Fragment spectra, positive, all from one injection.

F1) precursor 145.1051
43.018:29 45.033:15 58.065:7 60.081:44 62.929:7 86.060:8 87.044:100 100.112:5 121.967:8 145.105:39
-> Ion formula probably C7H14NO2+. The selected precursor is its M+1 isotope peak. The spectrum may be mixed. Eluted at 383 s. CE 50.

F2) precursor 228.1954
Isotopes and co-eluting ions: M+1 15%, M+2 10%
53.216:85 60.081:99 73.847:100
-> Ion formula C13H26NO2+; adduct and structure open. A better scan would help confirm this. Eluted at 383 s. CE 50.

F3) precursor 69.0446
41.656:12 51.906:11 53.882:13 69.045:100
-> Ion formula probably C3H5N2+. Possibly formed in the source. Eluted at 383 s. CE 50.

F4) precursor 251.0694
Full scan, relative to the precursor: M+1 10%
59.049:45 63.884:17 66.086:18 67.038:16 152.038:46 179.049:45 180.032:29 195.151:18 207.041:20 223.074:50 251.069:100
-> Ion formula probably C8H15N2O5S+. A better scan would help confirm this. Eluted at 383 s. CE 50.
Fragment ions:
- 59.049: C3H7O+ (C5H8N2O4S lost)
- 152.038: C4H10NO3S+ (C4H5NO2 lost)
- 180.032: C5H10NO4S+ (C3H5NO lost)
- 223.074: C7H15N2O4S+ (CO lost)
- 251.069: C8H15N2O5S+ (precursor)

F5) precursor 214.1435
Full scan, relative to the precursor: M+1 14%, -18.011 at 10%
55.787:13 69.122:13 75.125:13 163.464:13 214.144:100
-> Ion formula C11H20NO3+; adduct and structure open. A better scan would help confirm this. Eluted at 383 s. CE 50.

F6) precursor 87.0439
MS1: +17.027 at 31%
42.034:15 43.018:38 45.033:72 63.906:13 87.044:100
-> Ion formula C4H7O2+; adduct and structure open. Eluted at 383 s. CE 50.
Fragment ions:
- 43.018: C2H3O+ (C2H4O lost)
- 45.033: C2H5O+ (C2H2O lost)
- 87.044: C4H7O2+ (precursor)
Structure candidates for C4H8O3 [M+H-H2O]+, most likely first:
- 3-hydroxybutyric acid, CC(O)CC(=O)O 0.22
- not listed 0.78

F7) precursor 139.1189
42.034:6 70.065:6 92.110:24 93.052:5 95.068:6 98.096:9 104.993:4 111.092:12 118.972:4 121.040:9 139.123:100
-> Unassigned. The spectrum may be mixed. Eluted at 384 s. CE 50.

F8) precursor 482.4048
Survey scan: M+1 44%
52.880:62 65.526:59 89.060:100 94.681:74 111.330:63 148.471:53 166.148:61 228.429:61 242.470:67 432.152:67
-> Ion formula probably C25H56NO7+. A better scan would help confirm this. Much of the strong signal is not assigned to this ion. Eluted at 384 s. CE 50.

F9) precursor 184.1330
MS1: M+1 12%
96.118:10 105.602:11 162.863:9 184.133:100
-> Ion formula probably C10H18NO2+. A better scan would help confirm this. Eluted at 384 s. CE 50.

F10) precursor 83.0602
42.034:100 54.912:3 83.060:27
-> Ion formula C4H7N2+; adduct and structure open. A better scan would help confirm this. Eluted at 384 s. CE 50.
Fragment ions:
- 42.034: C2H4N+ (C2H3N lost)
- 83.060: C4H7N2+ (precursor)

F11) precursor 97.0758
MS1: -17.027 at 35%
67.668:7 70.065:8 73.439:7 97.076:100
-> Ion formula C5H9N2+; adduct and structure open. A better scan would help confirm this. Eluted at 384 s. CE 50.

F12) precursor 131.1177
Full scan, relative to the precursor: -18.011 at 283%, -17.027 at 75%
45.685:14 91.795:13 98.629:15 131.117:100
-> Ion formula C6H15N2O+; adduct and structure open. A better scan would help confirm this. Eluted at 384 s. CE 50.

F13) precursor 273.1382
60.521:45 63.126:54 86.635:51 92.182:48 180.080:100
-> Ion formula probably C19H17N2+. A better scan would help confirm this. Much of the strong signal is not assigned to this ion. Eluted at 384 s. CE 50.

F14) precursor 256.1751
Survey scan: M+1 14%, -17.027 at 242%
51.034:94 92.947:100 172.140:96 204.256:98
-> Ion formula C10H26NO6+; adduct and structure open. Another ion of the same compound would help confirm this. Much of the strong signal is not assigned to this ion. Eluted at 385 s. CE 50.

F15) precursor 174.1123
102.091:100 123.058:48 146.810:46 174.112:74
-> C8H16NO3+; most likely C8H15NO3 as [M+H]+. No structure assigned. Eluted at 385 s. CE 50.
Fragment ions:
- 102.091: C5H12NO+ (C3H4O2 lost)
- 174.112: C8H16NO3+ (precursor)

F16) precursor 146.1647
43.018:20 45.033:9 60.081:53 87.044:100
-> Ion formula C7H20N3+; adduct and structure open. The spectrum may be mixed. Eluted at 385 s. CE 50.

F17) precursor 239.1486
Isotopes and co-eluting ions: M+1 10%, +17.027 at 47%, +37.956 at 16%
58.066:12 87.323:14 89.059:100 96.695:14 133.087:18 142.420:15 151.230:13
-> [M+H]+ of C10H22O6; best candidate, uncertain: pentaethylene glycol, OCCOCCOCCOCCOCCO. Eluted at 386 s. CE 50.
Fragment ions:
- 89.059: C4H9O2+ (C6H14O4 lost)
- 133.087: C6H13O3+ (C4H10O3 lost)
Structure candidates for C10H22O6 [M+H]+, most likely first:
- pentaethylene glycol, OCCOCCOCCOCCOCCO 0.66
- not listed 0.34

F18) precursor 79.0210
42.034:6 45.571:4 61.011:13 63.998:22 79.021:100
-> [M+H]+ of C2H6OS, probably Dimethyl sulfoxide, C[S+](C)[O-]. Eluted at 386 s. CE 50.
Fragment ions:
- 61.011: C2H5S+ (H2O lost)
- 79.021: C2H7OS+ (precursor)
Structure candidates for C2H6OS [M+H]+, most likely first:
- Dimethyl sulfoxide, C[S+](C)[O-] 0.88
- not listed 0.12

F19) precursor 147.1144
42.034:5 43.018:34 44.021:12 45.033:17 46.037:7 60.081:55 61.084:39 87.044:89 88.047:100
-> Low-mass fragments fit 87.044 C4H7O2+, 60.081 C3H10N+, 45.033 C2H5O+, 43.018 C2H3O+. The spectrum may be mixed. Eluted at 386 s. CE 50.

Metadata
Sample origin: Homo sapiens (uninfected)
Acquired on: Thermo Orbitrap Exploris 240
Run details: dose: 41 µM; time: 12 h; health: uninfected; material: red blood cells; chromatography: HILIC; Atlantis Premier BEH Z-HILIC (100 x 2.1mm, 1.7um)
Study: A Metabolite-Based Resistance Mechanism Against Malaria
